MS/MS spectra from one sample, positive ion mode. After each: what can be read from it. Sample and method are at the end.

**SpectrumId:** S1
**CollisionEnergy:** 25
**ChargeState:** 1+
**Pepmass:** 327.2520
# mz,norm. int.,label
109.101,39,C8H13+
127.111,78,C8H15O+
145.121,69,C8H17O2+
171.805,21,
187.168,30,C11H23O2+
205.180,62,
280.981,23,
327.252,1000,C19H35O4+ precursor
-> Ion formula probably C19H35O4+. This scan alone may not settle the call. (p = 0.77). Retention time: 15.2 min.

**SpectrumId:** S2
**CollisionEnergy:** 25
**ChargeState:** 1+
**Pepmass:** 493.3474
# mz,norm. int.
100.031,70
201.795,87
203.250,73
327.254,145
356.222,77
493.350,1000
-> Ion formula probably C27H50NaO6+. This scan alone may not settle the call. Retention time: 15.3 min.

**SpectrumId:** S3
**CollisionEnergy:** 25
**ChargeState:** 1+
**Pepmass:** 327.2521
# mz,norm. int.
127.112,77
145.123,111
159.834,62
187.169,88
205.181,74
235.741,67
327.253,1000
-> Ion formula probably C19H35O4+. This scan alone may not settle the call. Retention time: 15.5 min.

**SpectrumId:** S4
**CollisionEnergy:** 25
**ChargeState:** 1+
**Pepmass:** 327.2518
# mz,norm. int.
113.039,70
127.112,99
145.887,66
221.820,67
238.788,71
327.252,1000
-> The ion is C19H35O4+. This scan alone may not settle the call. Retention time: 15.5 min.

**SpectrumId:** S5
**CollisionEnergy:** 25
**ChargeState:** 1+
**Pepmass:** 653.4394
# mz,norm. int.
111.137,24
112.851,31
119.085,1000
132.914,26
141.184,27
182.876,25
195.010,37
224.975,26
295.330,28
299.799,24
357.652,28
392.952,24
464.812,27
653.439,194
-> Formula candidates: C40H61O7+ (34% of fragment height). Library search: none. Retention time: 15.6 min.

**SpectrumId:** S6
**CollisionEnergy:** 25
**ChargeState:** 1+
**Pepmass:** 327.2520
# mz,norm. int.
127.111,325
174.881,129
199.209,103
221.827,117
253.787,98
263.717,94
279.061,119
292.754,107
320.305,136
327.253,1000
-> The ion is C19H35O4+. This scan alone may not settle the call. Retention time: 15.6 min.

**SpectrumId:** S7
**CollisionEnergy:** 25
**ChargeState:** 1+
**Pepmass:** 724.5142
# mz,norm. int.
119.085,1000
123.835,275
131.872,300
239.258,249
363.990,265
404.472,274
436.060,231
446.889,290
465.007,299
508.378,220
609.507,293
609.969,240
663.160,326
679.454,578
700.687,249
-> Losses from the precursor: C2H7N to 679.454. No formula scored well. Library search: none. Retention time: 15.9 min.

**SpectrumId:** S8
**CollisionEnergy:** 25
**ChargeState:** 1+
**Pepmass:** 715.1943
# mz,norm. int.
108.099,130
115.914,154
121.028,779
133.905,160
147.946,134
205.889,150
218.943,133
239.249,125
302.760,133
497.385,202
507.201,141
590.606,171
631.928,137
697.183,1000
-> Losses from the precursor: H2O to 697.183. Formula candidates: C28H40KN2O17+ (40% of fragment height). If right, neutral C28H40N2O17, [M+K]+. Under C28H40KN2O17+: fragment formulas: 697.183 C28H38KN2O16+, 507.201 C17H35N2O15+, 121.028 C7H5O2+. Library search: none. Retention time: 15.9 min.

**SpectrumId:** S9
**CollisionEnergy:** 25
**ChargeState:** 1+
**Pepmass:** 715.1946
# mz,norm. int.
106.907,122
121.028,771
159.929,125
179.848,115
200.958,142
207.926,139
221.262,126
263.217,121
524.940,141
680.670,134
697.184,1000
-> No formula scored well. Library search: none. Retention time: 16.3 min.

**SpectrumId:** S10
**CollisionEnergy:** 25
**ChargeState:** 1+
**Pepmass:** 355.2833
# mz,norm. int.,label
109.101,36,C8H13+
127.112,82,C8H15O+
155.143,71,C10H19O+
194.072,25,
200.900,22,
237.760,19,
347.371,28,
355.283,1000,C21H39O4+ precursor
-> Ion formula probably C21H39O4+. Retention time: 16.8 min.

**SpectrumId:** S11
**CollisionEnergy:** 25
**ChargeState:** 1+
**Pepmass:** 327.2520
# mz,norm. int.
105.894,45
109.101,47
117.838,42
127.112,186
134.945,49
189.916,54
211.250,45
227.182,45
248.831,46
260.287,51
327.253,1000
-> Ion formula probably C19H35O4+. Retention time: 16.8 min.

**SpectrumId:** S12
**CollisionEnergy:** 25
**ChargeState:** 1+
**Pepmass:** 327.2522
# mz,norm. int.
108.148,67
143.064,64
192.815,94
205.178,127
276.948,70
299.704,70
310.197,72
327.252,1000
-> Ion formula probably C19H35O4+. Retention time: 16.8 min.

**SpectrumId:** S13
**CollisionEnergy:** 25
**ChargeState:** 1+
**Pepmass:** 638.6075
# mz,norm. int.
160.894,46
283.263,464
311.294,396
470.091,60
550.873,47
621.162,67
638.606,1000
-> Ion formula probably C40H80NO4+. This scan alone may not settle the call. Retention time: 16.9 min.

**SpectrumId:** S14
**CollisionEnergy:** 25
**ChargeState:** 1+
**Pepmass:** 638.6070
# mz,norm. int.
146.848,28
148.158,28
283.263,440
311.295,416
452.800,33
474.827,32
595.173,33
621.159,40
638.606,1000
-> Ion formula probably C40H80NO4+. Retention time: 16.9 min.

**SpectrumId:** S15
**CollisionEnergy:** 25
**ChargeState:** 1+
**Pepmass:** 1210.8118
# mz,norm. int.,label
119.020,22,
146.138,20,
180.928,21,
203.108,26,
216.967,26,
233.793,25,
259.168,1000,C17H23O2+
267.330,25,
471.236,22,
479.714,22,
700.548,23,
771.900,22,
857.646,21,
1106.655,25,
-> C61H109N11NaO12+; most likely C61H109N11O12 as [M+Na]+. No structure assigned. This scan alone may not settle the call. (p = 0.74). Retention time: 17.2 min.
Structure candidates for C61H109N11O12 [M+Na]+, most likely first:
  Cyclosporin B, CC=CCC(C)C(O)C1C(=O)NC(C)C(=O)N(C)CC(=O)N(C)C(CC(C)C)C(=O)NC(C(C)C)C(=O)N(C)C(CC(C)C)C(=O)NC(C)C(=O)NC(C)C(=O)N(C)C(CC(C)C)C(=O)N(C)C(CC(C)C)C(=O)N(C)C(C(C)C)C(=O)N1C (0.08)
  Cyclosporin E, CC=CCC(C)C(O)C1C(=O)NC(CC)C(=O)N(C)CC(=O)N(C)C(CC(C)C)C(=O)NC(C(C)C)C(=O)N(C)C(CC(C)C)C(=O)NC(C)C(=O)NC(C)C(=O)N(C)C(CC(C)C)C(=O)N(C)C(CC(C)C)C(=O)NC(C(C)C)C(=O)N1C (0.06)
  CC=CCC(C)C(O)C1C(=O)NC(CC)C(=O)N(C)CC(=O)N(C)C(C(C)C)C(=O)NC(C(C)C)C(=O)N(C)C(CC(C)C)C(=O)NC(C)C(=O)NC(C)C(=O)N(C)C(CC(C)C)C(=O)N(C)C(CC(C)C)C(=O)N(C)C(C(C)C)C(=O)N1C (0.04)
  cyclosporin A metabolite M21, CC=CCC(C)C(O)C1C(=O)NC(CC)C(=O)N(C)CC(=O)NC(CC(C)C)C(=O)NC(C(C)C)C(=O)N(C)C(CC(C)C)C(=O)NC(C)C(=O)NC(C)C(=O)N(C)C(CC(C)C)C(=O)N(C)C(CC(C)C)C(=O)N(C)C(C(C)C)C(=O)N1C (0.04)
  CC=CC(C)C(O)C1C(=O)NC(CC)C(=O)N(C)CC(=O)N(C)C(CC(C)C)C(=O)NC(C(C)C)C(=O)N(C)C(CC(C)C)C(=O)NC(C)C(=O)NC(C)C(=O)N(C)C(CC(C)C)C(=O)N(C)C(CC(C)C)C(=O)N(C)C(C(C)C)C(=O)N1C (0.03)
  not listed (0.75)

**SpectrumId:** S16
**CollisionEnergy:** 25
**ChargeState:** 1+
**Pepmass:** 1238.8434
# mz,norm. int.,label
195.777,41,
229.998,40,
259.168,1000,C17H23O2+
270.984,39,
291.084,48,
401.006,47,
535.631,47,
542.243,47,
575.479,49,
618.816,44,
632.955,43,
770.455,43,
825.000,41,
1016.736,43,
1129.848,105,
1238.836,332,C63H113N11NaO12+ precursor
-> C63H113N11NaO12+; most likely C63H113N11O12 as [M+Na]+. No structure assigned. Class: Peptidomimetics. (p = 0.93). Retention time: 17.3 min.
Structure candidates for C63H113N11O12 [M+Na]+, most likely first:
  Alisporivir, CC=CCC(C)C(O)C1C(=O)NC(CC)C(=O)N(C)C(C)C(=O)N(CC)C(C(C)C)C(=O)NC(C(C)C)C(=O)N(C)C(CC(C)C)C(=O)NC(C)C(=O)NC(C)C(=O)N(C)C(CC(C)C)C(=O)N(C)C(CC(C)C)C(=O)N(C)C(C(C)C)C(=O)N1C (0.30)
  CC=CCC(C)C(O)C1C(=O)NC(CC)C(=O)N(C)C(C)C(=O)N(C)C(CC(C)C)C(=O)NC(C(C)C)C(=O)N(C)C(CC(C)C)C(=O)NC(C)C(=O)NC(C)C(=O)N(C)C(CC(C)C)C(=O)N(C)C(CC(C)C)C(=O)N(C)C(C(C)C)C(=O)N1C (0.10)
  CC=CCC(C)C(O)C1C(=O)NC(CC)C(=O)N(C)CC(=O)N(C)C(CC(C)C)C(=O)NC(C(C)C)C(=O)N(C)C(CC(C)C)C(=O)NC(C)C(=O)N(C)C(C)C(=O)N(C)C(CC(C)C)C(=O)N(C)C(CC(C)C)C(=O)N(C)C(C(C)C)C(=O)N1C (0.08)
  Cyclosporin D, CC=CCC(C)C(O)C1C(=O)NC(C(C)C)C(=O)N(C)CC(=O)N(C)C(CC(C)C)C(=O)NC(C(C)C)C(=O)N(C)C(CC(C)C)C(=O)NC(C)C(=O)NC(C)C(=O)N(C)C(CC(C)C)C(=O)N(C)C(CC(C)C)C(=O)N(C)C(C(C)C)C(=O)N1C (0.05)
  CC=CCC(C)C(O)C1C(=O)NC(CC)C(=O)N(C)CC(=O)N(C)C(CC(C)C)C(=O)NC(C(C)C)C(=O)N(C)C(CC(C)C)C(=O)N(C)C(C)C(=O)NC(C)C(=O)N(C)C(CC(C)C)C(=O)N(C)C(CC(C)C)C(=O)N(C)C(C(C)C)C(=O)N1C (0.04)
  not listed (0.43)

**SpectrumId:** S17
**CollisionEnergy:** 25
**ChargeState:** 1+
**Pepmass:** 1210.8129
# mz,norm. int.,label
115.853,22,
182.052,24,
259.168,1000,C17H23O2+
430.686,24,
446.044,24,
455.312,24,
543.324,22,
571.149,21,
590.740,27,
649.724,22,
847.421,24,
874.529,23,
879.157,27,
1092.383,26,
1129.905,38,
1185.521,22,
-> C61H109N11NaO12+; most likely C61H109N11O12 as [M+Na]+. No structure assigned. (p = 0.80). Retention time: 17.4 min.
Structure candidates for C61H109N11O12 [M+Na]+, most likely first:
  Cyclosporin B, CC=CCC(C)C(O)C1C(=O)NC(C)C(=O)N(C)CC(=O)N(C)C(CC(C)C)C(=O)NC(C(C)C)C(=O)N(C)C(CC(C)C)C(=O)NC(C)C(=O)NC(C)C(=O)N(C)C(CC(C)C)C(=O)N(C)C(CC(C)C)C(=O)N(C)C(C(C)C)C(=O)N1C (0.12)
  Cyclosporin E, CC=CCC(C)C(O)C1C(=O)NC(CC)C(=O)N(C)CC(=O)N(C)C(CC(C)C)C(=O)NC(C(C)C)C(=O)N(C)C(CC(C)C)C(=O)NC(C)C(=O)NC(C)C(=O)N(C)C(CC(C)C)C(=O)N(C)C(CC(C)C)C(=O)NC(C(C)C)C(=O)N1C (0.08)
  CC=CCC(C)C(O)C1C(=O)NC(CC)C(=O)N(C)CC(=O)N(C)C(C(C)C)C(=O)NC(C(C)C)C(=O)N(C)C(CC(C)C)C(=O)NC(C)C(=O)NC(C)C(=O)N(C)C(CC(C)C)C(=O)N(C)C(CC(C)C)C(=O)N(C)C(C(C)C)C(=O)N1C (0.06)
  cyclosporin A metabolite M21, CC=CCC(C)C(O)C1C(=O)NC(CC)C(=O)N(C)CC(=O)NC(CC(C)C)C(=O)NC(C(C)C)C(=O)N(C)C(CC(C)C)C(=O)NC(C)C(=O)NC(C)C(=O)N(C)C(CC(C)C)C(=O)N(C)C(CC(C)C)C(=O)N(C)C(C(C)C)C(=O)N1C (0.05)
  CC=CC(C)C(O)C1C(=O)NC(CC)C(=O)N(C)CC(=O)N(C)C(CC(C)C)C(=O)NC(C(C)C)C(=O)N(C)C(CC(C)C)C(=O)NC(C)C(=O)NC(C)C(=O)N(C)C(CC(C)C)C(=O)N(C)C(CC(C)C)C(=O)N(C)C(C(C)C)C(=O)N1C (0.04)
  not listed (0.65)

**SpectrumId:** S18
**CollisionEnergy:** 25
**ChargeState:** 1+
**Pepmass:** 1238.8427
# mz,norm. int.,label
187.238,64,
203.103,70,
258.963,65,
259.168,1000,C17H23O2+
322.290,62,
425.749,77,
695.965,92,
747.982,69,
820.561,73,
949.995,72,
970.273,69,
1129.906,124,
1238.839,476,C63H113N11NaO12+ precursor
-> Ion formula probably C63H113N11NaO12+. (p = 0.65). Retention time: 17.4 min.
Structure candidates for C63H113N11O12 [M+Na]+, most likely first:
  Alisporivir, CC=CCC(C)C(O)C1C(=O)NC(CC)C(=O)N(C)C(C)C(=O)N(CC)C(C(C)C)C(=O)NC(C(C)C)C(=O)N(C)C(CC(C)C)C(=O)NC(C)C(=O)NC(C)C(=O)N(C)C(CC(C)C)C(=O)N(C)C(CC(C)C)C(=O)N(C)C(C(C)C)C(=O)N1C (0.30)
  CC=CCC(C)C(O)C1C(=O)NC(CC)C(=O)N(C)C(C)C(=O)N(C)C(CC(C)C)C(=O)NC(C(C)C)C(=O)N(C)C(CC(C)C)C(=O)NC(C)C(=O)NC(C)C(=O)N(C)C(CC(C)C)C(=O)N(C)C(CC(C)C)C(=O)N(C)C(C(C)C)C(=O)N1C (0.04)
  not listed (0.66)

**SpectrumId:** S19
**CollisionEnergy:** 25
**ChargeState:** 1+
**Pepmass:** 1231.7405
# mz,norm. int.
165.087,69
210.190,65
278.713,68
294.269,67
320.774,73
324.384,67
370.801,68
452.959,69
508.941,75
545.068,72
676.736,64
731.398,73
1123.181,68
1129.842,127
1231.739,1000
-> Ion formula probably C61H105KN10NaO12+. Another ion of the same compound would help confirm this. Retention time: 17.4 min.

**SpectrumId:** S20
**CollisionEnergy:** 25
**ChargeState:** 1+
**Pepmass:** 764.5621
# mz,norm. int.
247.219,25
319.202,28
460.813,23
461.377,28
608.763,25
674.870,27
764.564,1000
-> Ion formula probably C42H79NNaO9+. Another ion of the same compound would help confirm this. Retention time: 17.6 min.

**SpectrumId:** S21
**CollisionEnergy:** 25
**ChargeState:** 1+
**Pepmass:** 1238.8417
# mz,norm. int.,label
129.878,794,
177.875,855,
181.825,875,
287.083,866,
427.723,785,
449.293,742,
508.421,883,C31H55N3NaO+
514.159,1000,
826.714,767,
919.767,890,
1183.754,860,
-> C63H113N11NaO12+; most likely C63H113N11O12 as [M+Na]+. No structure assigned. This scan alone may not settle the call. (p = 0.79). Retention time: 17.7 min.
Structure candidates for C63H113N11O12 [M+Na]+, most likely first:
  Alisporivir, CC=CCC(C)C(O)C1C(=O)NC(CC)C(=O)N(C)C(C)C(=O)N(CC)C(C(C)C)C(=O)NC(C(C)C)C(=O)N(C)C(CC(C)C)C(=O)NC(C)C(=O)NC(C)C(=O)N(C)C(CC(C)C)C(=O)N(C)C(CC(C)C)C(=O)N(C)C(C(C)C)C(=O)N1C (0.30)
  CC=CCC(C)C(O)C1C(=O)NC(CC)C(=O)N(C)C(C)C(=O)N(C)C(CC(C)C)C(=O)NC(C(C)C)C(=O)N(C)C(CC(C)C)C(=O)NC(C)C(=O)NC(C)C(=O)N(C)C(CC(C)C)C(=O)N(C)C(CC(C)C)C(=O)N(C)C(C(C)C)C(=O)N1C (0.06)
  CC=CCC(C)C(O)C1C(=O)NC(CC)C(=O)N(C)CC(=O)N(C)C(CC(C)C)C(=O)NC(C(C)C)C(=O)N(C)C(CC(C)C)C(=O)NC(C)C(=O)N(C)C(C)C(=O)N(C)C(CC(C)C)C(=O)N(C)C(CC(C)C)C(=O)N(C)C(C(C)C)C(=O)N1C (0.03)
  Cyclosporin D, CC=CCC(C)C(O)C1C(=O)NC(C(C)C)C(=O)N(C)CC(=O)N(C)C(CC(C)C)C(=O)NC(C(C)C)C(=O)N(C)C(CC(C)C)C(=O)NC(C)C(=O)NC(C)C(=O)N(C)C(CC(C)C)C(=O)N(C)C(CC(C)C)C(=O)N(C)C(C(C)C)C(=O)N1C (0.03)
  not listed (0.58)

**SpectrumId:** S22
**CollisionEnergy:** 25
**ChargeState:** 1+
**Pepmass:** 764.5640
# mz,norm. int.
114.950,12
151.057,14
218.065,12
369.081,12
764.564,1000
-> Ion formula probably C42H79NNaO9+. Another ion of the same compound would help confirm this. Retention time: 17.7 min.

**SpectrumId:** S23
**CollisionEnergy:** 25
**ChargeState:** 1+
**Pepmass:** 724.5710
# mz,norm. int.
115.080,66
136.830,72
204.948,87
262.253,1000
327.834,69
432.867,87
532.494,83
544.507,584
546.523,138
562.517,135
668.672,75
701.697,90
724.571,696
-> The ion is C42H78NO8+. Retention time: 17.7 min.

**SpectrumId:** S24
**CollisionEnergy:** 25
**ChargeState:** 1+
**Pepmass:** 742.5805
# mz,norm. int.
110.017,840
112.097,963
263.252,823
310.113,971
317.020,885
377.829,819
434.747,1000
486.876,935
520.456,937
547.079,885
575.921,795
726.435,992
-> Ion formula probably C42H80NO9+. Another ion of the same compound would help confirm this. Some main peaks are unassigned, so the spectrum may be mixed. Retention time: 17.8 min.

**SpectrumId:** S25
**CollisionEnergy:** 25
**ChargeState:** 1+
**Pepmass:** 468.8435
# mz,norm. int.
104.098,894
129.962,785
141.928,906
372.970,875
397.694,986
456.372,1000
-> Likely inorganic or metal-containing ion. (p = 0.65). Retention time: 17.8 min.

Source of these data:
Organism: Hevea collina
Acquired on: Thermo LTQ XL
Study design: Latex lipidomes of six Hevea species and varieties were compared to find lipid differences that may underlie latex properties. H. brasiliensis was compared with related Hevea species, using three biological replicates per sample.
Method: positive mode, reversed phase C18
Material: latex
Run details: sample source: Latex; chromatography: Reversed phase; CERI L-column3 C18 Metal-Free column (100 x 2mm, 2µm)
Data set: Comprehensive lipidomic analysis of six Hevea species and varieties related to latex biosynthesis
